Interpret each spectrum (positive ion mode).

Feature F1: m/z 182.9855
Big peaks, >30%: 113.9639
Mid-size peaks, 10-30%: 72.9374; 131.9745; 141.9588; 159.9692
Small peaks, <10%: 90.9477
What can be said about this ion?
Reads as inorganic or metal-containing ion. Retention time: 3.1 min.

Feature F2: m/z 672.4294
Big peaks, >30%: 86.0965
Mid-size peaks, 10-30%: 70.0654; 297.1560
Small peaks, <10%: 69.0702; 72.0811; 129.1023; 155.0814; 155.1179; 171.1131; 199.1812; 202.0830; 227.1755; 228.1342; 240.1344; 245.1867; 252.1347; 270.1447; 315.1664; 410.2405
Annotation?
Tentative composition C31H58N7O9+. Retention time: 3.1 min.
Peak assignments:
  69.0702 C5H9+
  70.0654 C4H8N+
  72.0811 C4H10N+
  86.0965 C5H12N+
  129.1023 C6H13N2O+
  155.0814 C7H11N2O2+
  155.1179 C8H15N2O+
  171.1131 C8H15N2O2+
  199.1812 C11H23N2O+
  227.1755 C12H23N2O2+
  228.1342 C10H18N3O3+
  240.1344 C11H18N3O3+
  245.1867 C12H25N2O3+
  252.1347 C12H18N3O3+
  270.1447 C12H20N3O4+

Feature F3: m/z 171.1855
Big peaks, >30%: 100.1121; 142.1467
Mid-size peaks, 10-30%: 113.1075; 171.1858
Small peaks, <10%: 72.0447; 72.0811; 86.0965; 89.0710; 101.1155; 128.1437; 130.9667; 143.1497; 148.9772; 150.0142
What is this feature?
C10H23N2+; most likely C10H22N2 as [M+H]+. No structure assigned. Retention time: 3.2 min.
Candidates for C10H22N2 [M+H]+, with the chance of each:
  N,N,N',N'-tetraethylethene-1,2-diamine, CCN(C=CN(CC)CC)CC (0.17)
  not listed (0.83)
Peak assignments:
  72.0811 C4H10N+
  86.0965 C5H12N+
  100.1121 C6H14N+
  113.1075 C6H13N2+
  128.1437 C8H18N+
  171.1858 precursor

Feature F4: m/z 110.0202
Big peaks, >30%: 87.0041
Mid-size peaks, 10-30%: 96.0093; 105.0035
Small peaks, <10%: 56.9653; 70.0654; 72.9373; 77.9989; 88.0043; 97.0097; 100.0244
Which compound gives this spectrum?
Reads as magnesium adduct ion (MgC2H4N3O+). Retention time: 3.1 min.

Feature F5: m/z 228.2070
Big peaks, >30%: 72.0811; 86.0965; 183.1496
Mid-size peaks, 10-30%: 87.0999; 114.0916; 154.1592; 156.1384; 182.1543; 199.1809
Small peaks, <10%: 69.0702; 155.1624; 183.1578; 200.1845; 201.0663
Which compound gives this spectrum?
The ion is C12H26N3O+. This scan alone may not settle the call. Retention time: 3.2 min.
Peak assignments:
  69.0702 C5H9+
  72.0811 C4H10N+
  86.0965 C5H12N+
  114.0916 C6H12NO+
  154.1592 C10H20N+
  156.1384 C9H18NO+
  182.1543 C11H20NO+
  183.1496 C10H19N2O+
  199.1809 C11H23N2O+

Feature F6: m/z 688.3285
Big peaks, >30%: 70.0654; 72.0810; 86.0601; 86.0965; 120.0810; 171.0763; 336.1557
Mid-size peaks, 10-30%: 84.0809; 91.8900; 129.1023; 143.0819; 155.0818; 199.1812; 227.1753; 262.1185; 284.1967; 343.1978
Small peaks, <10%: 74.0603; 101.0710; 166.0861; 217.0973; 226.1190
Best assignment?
Small ions: 171.0763 C7H11N2O3+, 155.0818 C7H11N2O2+, 143.0819 C6H11N2O2+, 120.0810 C8H10N+, 101.0710 C4H9N2O+, 86.0965 C5H12N+, 86.0601 C4H8NO+, 84.0809 C5H10N+, 74.0603 C3H8NO+, 72.0810 C4H10N+, 70.0654 C4H8N+. Commonly read as 120.0810 (phenylalanine immonium), 86.0965 (leucine or isoleucine immonium), 70.0654 (proline immonium), though other structures fit. Formula: undetermined. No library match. Retention time: 3.0 min.

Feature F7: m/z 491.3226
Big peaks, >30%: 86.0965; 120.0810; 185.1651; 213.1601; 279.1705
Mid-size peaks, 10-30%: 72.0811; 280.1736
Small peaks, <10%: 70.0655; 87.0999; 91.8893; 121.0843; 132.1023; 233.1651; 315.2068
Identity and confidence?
[M+H]+ of C26H42N4O5; a weak lead is CC(C)CC(N)C(=O)NC(CC(C)C)C(=O)NC(C(=O)NC(Cc1ccccc1)C(=O)O)C(C)C or something close to it. Retention time: 3.2 min.
Peak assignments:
  70.0655 C4H8N+
  72.0811 C4H10N+
  86.0965 C5H12N+
  120.0810 C8H10N+
  132.1023 C6H14NO2+
  185.1651 C10H21N2O+
  213.1601 C11H21N2O2+
  233.1651 C14H21N2O+
  279.1705 C15H23N2O3+
  315.2068 C19H27N2O2+

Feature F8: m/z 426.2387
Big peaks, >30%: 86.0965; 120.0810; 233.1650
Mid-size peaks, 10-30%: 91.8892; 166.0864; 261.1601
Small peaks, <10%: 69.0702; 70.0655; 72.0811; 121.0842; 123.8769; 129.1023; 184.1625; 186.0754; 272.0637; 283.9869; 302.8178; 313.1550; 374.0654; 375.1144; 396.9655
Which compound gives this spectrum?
[M+H]+ of C24H31N3O4; a weak lead is Leu-Phe-Phe, CC(C)CC(N)C(=O)NC(Cc1ccccc1)C(=O)NC(Cc1ccccc1)C(=O)O or something close to it. Retention time: 3.2 min.
Candidates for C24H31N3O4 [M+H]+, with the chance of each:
  Phe-Leu-Phe, CC(C)CC(NC(=O)C(N)Cc1ccccc1)C(=O)NC(Cc1ccccc1)C(=O)O (0.25)
  Leu-Phe-Phe, CC(C)CC(N)C(=O)NC(Cc1ccccc1)C(=O)NC(Cc1ccccc1)C(=O)O (0.14)
  Phe-Phe-Leu, CC(C)CC(NC(=O)C(Cc1ccccc1)NC(=O)C(N)Cc1ccccc1)C(=O)O (0.04)
  Phe-Ile-Phe, CCC(C)C(NC(=O)C(N)Cc1ccccc1)C(=O)NC(Cc1ccccc1)C(=O)O (0.03)
  not listed (0.54)
Peak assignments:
  69.0702 C5H9+
  70.0655 C4H8N+
  72.0811 C4H10N+
  86.0965 C5H12N+
  120.0810 C8H10N+
  129.1023 C6H13N2O+
  166.0864 C9H12NO2+
  186.0754 C8H12NO4+
  233.1650 C14H21N2O+
  261.1601 C15H21N2O2+
  313.1550 C18H21N2O3+

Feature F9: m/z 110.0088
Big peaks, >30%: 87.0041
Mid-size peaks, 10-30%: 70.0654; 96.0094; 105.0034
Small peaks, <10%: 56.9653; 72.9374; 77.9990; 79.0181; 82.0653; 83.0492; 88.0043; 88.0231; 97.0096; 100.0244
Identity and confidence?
Reads as magnesium adduct ion (MgC3H4NO2+). Retention time: 3.2 min.

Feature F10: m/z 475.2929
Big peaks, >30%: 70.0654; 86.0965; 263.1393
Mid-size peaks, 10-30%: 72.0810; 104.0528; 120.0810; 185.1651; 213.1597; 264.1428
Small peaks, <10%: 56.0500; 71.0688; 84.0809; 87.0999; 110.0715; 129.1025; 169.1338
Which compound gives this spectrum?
C25H39N4O5+; most likely C25H38N4O5 as [M+H]+. No structure assigned. This scan alone may not settle the call. Retention time: 3.0 min.
Candidates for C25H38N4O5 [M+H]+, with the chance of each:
  CCC(C)C(NC(=O)C1CCCN1C(=O)C(Cc1ccccc1)NC(=O)C(N)C(C)C)C(=O)O (in silico) (0.11)
  CC(C)CC(NC(=O)C1CCCN1C(=O)C(Cc1ccccc1)NC(=O)C(N)C(C)C)C(=O)O (in silico) (0.04)
  not listed (0.85)
Peak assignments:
  56.0500 C3H6N+
  70.0654 C4H8N+
  72.0810 C4H10N+
  84.0809 C5H10N+
  86.0965 C5H12N+
  110.0715 C5H8N3+
  120.0810 C8H10N+
  129.1025 C6H13N2O+
  169.1338 C9H17N2O+
  185.1651 C10H21N2O+
  213.1597 C11H21N2O2+
  263.1393 C14H19N2O3+

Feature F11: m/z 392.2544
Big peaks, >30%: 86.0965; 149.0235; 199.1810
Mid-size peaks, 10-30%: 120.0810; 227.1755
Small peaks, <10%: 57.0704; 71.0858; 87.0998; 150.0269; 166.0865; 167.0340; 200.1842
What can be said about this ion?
[M+H]+ of C21H33N3O4; a weak lead is Leu-Leu-Phe, CC(C)CC(N)C(=O)NC(CC(C)C)C(=O)NC(Cc1ccccc1)C(=O)O or something close to it. Retention time: 3.0 min.
Candidates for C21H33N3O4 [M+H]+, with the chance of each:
  Leu-Leu-Phe, CC(C)CC(N)C(=O)NC(CC(C)C)C(=O)NC(Cc1ccccc1)C(=O)O (0.23)
  Leu-Ile-Phe, CCC(C)C(NC(=O)C(N)CC(C)C)C(=O)NC(Cc1ccccc1)C(=O)O (0.10)
  Ile-Leu-Phe, CCC(C)C(N)C(=O)NC(CC(C)C)C(=O)NC(Cc1ccccc1)C(=O)O (0.06)
  Ile-Ile-Phe, CCC(C)C(N)C(=O)NC(C(=O)NC(Cc1ccccc1)C(=O)O)C(C)CC (0.06)
  not listed (0.55)
Peak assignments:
  57.0704 C4H9+
  71.0858 C5H11+
  86.0965 C5H12N+
  120.0810 C8H10N+
  149.0235 C8H5O3+
  166.0865 C9H12NO2+
  167.0340 C8H7O4+
  199.1810 C11H23N2O+
  227.1755 C12H23N2O2+

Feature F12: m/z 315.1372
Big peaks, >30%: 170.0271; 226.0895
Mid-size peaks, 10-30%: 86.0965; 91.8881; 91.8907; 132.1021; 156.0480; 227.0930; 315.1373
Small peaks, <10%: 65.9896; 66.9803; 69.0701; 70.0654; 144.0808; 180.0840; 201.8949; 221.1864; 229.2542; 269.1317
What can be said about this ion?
Tentative formulas, best first: C14H23N2O4S+ (score 0.64, explains 65%). The first would be C14H22N2O4S as [M+H]+. Under C14H23N2O4S+: main product ions: 269.1317 C13H21N2O2S+, 226.0895 C11H16NO2S+, 180.0840 C10H14NS+, 170.0271 C7H8NO2S+, 156.0480 C7H10NOS+, 144.0808 C10H10N+, 132.1021 C6H14NO2+, 86.0965 C5H12N+, 70.0654 C4H8N+, 69.0701 C5H9+. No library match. Retention time: 3.1 min.

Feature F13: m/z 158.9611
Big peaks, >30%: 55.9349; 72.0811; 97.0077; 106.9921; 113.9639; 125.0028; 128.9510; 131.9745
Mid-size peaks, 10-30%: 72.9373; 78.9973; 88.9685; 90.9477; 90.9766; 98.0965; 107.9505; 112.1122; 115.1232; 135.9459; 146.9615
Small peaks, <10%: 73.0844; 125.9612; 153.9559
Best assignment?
Reads as inorganic or metal-containing ion. Retention time: 3.2 min.

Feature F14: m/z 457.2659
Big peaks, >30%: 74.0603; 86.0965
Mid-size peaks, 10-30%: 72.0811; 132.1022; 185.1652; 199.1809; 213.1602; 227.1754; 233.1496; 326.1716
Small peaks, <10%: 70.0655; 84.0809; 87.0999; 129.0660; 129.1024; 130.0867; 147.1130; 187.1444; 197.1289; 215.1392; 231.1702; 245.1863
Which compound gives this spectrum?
C21H37N4O7+; most likely C21H36N4O7 as [M+H]+. No structure assigned. Retention time: 3.1 min.
Peak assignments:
  70.0655 C4H8N+
  72.0811 C4H10N+
  74.0603 C3H8NO+
  84.0809 C5H10N+
  86.0965 C5H12N+
  129.0660 C5H9N2O2+
  129.1024 C6H13N2O+
  130.0867 C6H12NO2+
  132.1022 C6H14NO2+
  147.1130 C6H15N2O2+
  185.1652 C10H21N2O+
  187.1444 C9H19N2O2+
  197.1289 C10H17N2O2+
  199.1809 C11H23N2O+
  213.1602 C11H21N2O2+
  215.1392 C10H19N2O3+
  227.1754 C12H23N2O2+
  231.1702 C11H23N2O3+
  233.1496 C10H21N2O4+
  245.1863 C12H25N2O3+
  326.1716 C15H24N3O5+

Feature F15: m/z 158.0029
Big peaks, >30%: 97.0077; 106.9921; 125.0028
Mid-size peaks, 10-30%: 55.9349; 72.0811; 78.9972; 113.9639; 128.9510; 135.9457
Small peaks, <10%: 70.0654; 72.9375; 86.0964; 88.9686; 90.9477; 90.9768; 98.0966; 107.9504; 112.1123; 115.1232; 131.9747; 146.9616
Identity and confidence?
Formula: undetermined. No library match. Retention time: 3.1 min.

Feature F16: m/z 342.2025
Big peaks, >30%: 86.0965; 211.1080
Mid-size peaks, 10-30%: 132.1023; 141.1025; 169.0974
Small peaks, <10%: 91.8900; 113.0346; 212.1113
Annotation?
Tentative composition C16H28N3O5+. Retention time: 3.1 min.
Peak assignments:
  86.0965 C5H12N+
  113.0346 C4H5N2O2+
  132.1023 C6H14NO2+
  141.1025 C7H13N2O+
  169.0974 C8H13N2O2+
  211.1080 C10H15N2O3+

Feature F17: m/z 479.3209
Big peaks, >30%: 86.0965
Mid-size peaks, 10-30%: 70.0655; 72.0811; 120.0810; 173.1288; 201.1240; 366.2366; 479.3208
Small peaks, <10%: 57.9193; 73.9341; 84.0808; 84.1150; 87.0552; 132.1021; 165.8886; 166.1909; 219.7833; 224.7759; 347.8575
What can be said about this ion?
Tentative composition C23H44N4NaO5+. Retention time: 3.1 min.
Peak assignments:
  70.0655 C4H8N+
  72.0811 C4H10N+
  84.0808 C5H10N+
  86.0965 C5H12N+
  87.0552 C3H7N2O+
  120.0810 C8H10N+
  132.1021 C6H14NO2+
  173.1288 C8H17N2O2+
  201.1240 C9H17N2O3+
  366.2366 C17H33N3NaO4+
  479.3208 precursor

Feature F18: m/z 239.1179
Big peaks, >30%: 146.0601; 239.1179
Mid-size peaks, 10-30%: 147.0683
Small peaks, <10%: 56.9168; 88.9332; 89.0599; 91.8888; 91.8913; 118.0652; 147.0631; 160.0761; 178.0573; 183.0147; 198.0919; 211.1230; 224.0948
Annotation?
Reads as calcium adduct ion (CaC9H19N4O+). Retention time: 3.2 min.

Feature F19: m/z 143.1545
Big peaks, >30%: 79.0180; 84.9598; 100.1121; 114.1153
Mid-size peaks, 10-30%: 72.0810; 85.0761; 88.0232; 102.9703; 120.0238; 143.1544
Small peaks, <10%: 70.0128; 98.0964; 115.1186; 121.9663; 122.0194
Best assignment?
C8H19N2+; most likely C8H18N2 as [M+H]+. No structure assigned. Retention time: 3.3 min.
Peak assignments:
  72.0810 C4H10N+
  85.0761 C4H9N2+
  98.0964 C6H12N+
  100.1121 C6H14N+
  143.1544 precursor

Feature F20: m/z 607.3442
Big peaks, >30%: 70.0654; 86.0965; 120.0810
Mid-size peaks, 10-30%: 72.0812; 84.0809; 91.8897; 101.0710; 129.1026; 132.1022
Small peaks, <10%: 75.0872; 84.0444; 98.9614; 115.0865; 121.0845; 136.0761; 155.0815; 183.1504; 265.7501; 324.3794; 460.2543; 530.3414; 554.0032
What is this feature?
C27H48N6NaO8+; most likely C27H48N6O8 as [M+Na]+. No structure assigned. This ion alone may not settle the call. Retention time: 3.0 min.
Peak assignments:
  70.0654 C4H8N+
  72.0812 C4H10N+
  84.0444 C4H6NO+
  84.0809 C5H10N+
  86.0965 C5H12N+
  101.0710 C4H9N2O+
  115.0865 C5H11N2O+
  120.0810 C8H10N+
  129.1026 C6H13N2O+
  132.1022 C6H14NO2+
  136.0761 C8H10NO+
  155.0815 C7H11N2O2+
  183.1504 C10H19N2O+
  460.2543 C21H35N5NaO5+

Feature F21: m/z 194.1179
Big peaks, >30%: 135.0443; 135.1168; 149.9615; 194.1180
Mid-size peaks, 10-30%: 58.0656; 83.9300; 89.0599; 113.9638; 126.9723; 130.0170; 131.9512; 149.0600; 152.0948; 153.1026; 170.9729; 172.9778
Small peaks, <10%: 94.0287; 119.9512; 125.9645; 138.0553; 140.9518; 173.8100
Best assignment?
C11H16NO2+; most likely C11H15NO2 as [M+H]+. No structure assigned. Retention time: 3.3 min.

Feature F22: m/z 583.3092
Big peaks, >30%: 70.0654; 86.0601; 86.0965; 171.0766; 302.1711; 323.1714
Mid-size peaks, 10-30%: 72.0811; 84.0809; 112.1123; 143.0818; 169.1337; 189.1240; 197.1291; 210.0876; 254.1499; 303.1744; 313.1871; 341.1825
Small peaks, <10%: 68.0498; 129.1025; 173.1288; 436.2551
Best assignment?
C26H43N6O9+; most likely C26H42N6O9 as [M+H]+. No structure assigned. Retention time: 3.0 min.
Peak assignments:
  68.0498 C4H6N+
  70.0654 C4H8N+
  72.0811 C4H10N+
  84.0809 C5H10N+
  86.0601 C4H8NO+
  86.0965 C5H12N+
  112.1123 C7H14N+
  129.1025 C6H13N2O+
  143.0818 C6H11N2O2+
  169.1337 C9H17N2O+
  171.0766 C7H11N2O3+
  173.1288 C8H17N2O2+
  189.1240 C8H17N2O3+
  197.1291 C10H17N2O2+
  210.0876 C9H12N3O3+
  254.1499 C12H20N3O3+
  302.1711 C13H24N3O5+

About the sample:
Sample origin: Bacteroides salanitronis
Instrument: Q Exactive
Preparation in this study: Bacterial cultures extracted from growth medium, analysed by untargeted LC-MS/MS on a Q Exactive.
Treatment: no bile acids (control)
Material: bacterial culture
Time: 72 h
Strain: G000190575 | Phocaeicola salanitronis DSM 18170
Study: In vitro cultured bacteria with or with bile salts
Keywords: Bile acids, Mono-culture
Repository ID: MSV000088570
